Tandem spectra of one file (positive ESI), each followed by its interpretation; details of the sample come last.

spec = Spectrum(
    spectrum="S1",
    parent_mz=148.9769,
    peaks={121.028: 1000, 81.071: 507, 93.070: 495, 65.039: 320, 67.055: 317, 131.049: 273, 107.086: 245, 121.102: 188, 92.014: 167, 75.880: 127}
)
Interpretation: No confident formula. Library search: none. Observed at 20.1 min.

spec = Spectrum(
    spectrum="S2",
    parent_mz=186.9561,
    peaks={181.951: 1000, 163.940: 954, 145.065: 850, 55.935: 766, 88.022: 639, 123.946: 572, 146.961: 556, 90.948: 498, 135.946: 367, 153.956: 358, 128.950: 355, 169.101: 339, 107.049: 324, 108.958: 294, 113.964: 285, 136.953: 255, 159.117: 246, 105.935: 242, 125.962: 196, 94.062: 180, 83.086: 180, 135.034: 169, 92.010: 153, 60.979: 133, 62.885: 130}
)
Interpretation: Reads as inorganic or metal-containing ion. Estimated probability 0.65. Observed at 21.2 min.

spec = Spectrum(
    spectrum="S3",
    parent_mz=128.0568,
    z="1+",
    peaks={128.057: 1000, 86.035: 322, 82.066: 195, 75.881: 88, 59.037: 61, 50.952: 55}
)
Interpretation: Tentatively Ammeline, Nc1nc(N)nc(O)n1 (C3H5N5O, [M+H]+). A better scan would help confirm this. Estimated probability 0.64. Observed at 19.6 min.
Possible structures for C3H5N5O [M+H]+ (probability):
- Ammeline, Nc1nc(N)nc(O)n1: 0.64
- not listed: 0.36

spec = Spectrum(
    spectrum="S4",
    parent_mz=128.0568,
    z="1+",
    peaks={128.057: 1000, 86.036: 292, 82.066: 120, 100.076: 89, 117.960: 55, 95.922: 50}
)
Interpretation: Best ion formula, uncertain: C3H6N5O+. A better scan would help confirm this. Observed at 20.7 min.

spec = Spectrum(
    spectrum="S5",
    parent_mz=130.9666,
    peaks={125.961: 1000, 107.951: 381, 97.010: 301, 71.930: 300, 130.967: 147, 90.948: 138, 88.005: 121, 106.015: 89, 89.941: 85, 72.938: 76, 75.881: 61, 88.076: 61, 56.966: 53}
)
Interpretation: Reads as inorganic or metal-containing ion. Estimated probability 0.80. Observed at 21.1 min.

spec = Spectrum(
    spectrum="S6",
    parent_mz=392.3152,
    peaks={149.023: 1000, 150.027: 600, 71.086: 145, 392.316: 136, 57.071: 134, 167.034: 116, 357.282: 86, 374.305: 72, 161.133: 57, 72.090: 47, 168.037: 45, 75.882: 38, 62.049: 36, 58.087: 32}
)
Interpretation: Composition C24H42NO3+; not identified further. A better scan would help confirm this. Estimated probability 0.92. Observed at 21.0 min.
Peak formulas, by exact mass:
- 392.316 C24H42NO3+ precursor
- 161.133 C12H17+
- 149.023 C8H5O3+
- 71.086 C5H11+
- 57.071 C4H9+

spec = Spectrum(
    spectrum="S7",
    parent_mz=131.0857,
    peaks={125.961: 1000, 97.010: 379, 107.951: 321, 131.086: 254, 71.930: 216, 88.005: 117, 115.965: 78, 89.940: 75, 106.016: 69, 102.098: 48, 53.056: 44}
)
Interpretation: Best ion formula, uncertain: C10H11+. Another ion of the same compound would help confirm this. Some main peaks are unassigned, so the spectrum may be mixed. Observed at 20.7 min.

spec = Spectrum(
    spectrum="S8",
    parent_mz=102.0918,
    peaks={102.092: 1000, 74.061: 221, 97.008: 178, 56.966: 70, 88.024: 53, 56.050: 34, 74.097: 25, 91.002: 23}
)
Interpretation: Composition C5H12NO+; not identified further. Observed at 18.0 min.

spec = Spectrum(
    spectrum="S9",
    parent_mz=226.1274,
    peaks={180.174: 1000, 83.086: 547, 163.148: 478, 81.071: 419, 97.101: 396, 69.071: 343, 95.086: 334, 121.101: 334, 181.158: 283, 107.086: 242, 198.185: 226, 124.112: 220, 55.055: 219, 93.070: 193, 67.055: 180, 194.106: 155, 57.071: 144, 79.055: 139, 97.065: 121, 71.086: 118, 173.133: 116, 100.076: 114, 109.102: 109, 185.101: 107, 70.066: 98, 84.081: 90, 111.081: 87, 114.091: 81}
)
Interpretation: Small ions: 124.112 C8H14N+, 121.101 C9H13+, 111.081 C7H11O+, 109.102 C8H13+, 107.086 C8H11+, 100.076 C5H10NO+, 97.101 C7H13+, 97.065 C6H9O+, 95.086 C7H11+, 93.070 C7H9+, 84.081 C5H10N+, 83.086 C6H11+, 81.071 C6H9+, 79.055 C6H7+, 71.086 C5H11+, 70.066 C4H8N+, 69.071 C5H9+, 67.055 C5H7+. No confident formula. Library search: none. Observed at 19.9 min.

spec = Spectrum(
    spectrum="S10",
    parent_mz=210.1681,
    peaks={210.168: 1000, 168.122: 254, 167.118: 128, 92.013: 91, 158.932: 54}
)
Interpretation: Best ion formula, uncertain: C12H21N2O+. What was isolated is the M+1 isotope of that ion. Observed at 20.2 min.

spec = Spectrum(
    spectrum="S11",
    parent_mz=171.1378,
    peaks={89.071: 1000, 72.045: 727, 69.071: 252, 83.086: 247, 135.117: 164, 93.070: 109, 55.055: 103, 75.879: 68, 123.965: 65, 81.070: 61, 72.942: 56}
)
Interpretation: Likely formula C10H18O2 ([M+H]+, ion C10H19O2+). Observed at 19.3 min.

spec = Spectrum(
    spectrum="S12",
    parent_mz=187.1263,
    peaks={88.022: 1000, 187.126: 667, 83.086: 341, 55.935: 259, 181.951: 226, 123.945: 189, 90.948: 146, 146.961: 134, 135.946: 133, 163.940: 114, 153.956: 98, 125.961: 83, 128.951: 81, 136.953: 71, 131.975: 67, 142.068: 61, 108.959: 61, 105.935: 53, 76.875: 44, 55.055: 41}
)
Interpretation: Best ion formula, uncertain: C9H19N2S+. The call may need more than this one scan. Estimated probability 0.80. Observed at 19.7 min.
Peak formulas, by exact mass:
- 187.126 C9H19N2S+ precursor
- 142.068 C7H12NS+
- 88.022 C3H6NS+
- 83.086 C6H11+
- 55.055 C4H7+
Possible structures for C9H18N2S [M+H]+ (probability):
- 3-cyclohexyl-1,1-dimethylthiourea, CN(C)C(=S)NC1CCCCC1: 0.41
- not listed: 0.59

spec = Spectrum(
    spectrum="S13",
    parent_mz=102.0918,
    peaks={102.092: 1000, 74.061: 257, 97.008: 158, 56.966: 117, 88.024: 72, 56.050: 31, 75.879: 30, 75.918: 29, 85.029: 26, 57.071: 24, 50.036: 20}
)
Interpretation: Composition C5H12NO+; not identified further. Observed at 18.9 min.

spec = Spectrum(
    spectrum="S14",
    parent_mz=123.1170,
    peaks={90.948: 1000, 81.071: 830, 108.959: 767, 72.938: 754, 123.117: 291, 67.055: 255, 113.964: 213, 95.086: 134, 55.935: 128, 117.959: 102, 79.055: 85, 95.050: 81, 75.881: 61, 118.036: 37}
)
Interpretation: Best ion formula, uncertain: C9H15+. Another ion of the same compound would help confirm this. Observed at 17.6 min.

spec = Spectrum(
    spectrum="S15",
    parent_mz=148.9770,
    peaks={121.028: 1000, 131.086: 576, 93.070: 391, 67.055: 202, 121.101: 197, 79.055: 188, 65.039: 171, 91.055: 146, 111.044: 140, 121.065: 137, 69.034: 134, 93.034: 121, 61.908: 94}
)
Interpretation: No confident formula. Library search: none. Observed at 20.7 min.

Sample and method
MS platform: Q Exactive
Method: iterative inclusion list acquisition
Material: sewage sludge
Title: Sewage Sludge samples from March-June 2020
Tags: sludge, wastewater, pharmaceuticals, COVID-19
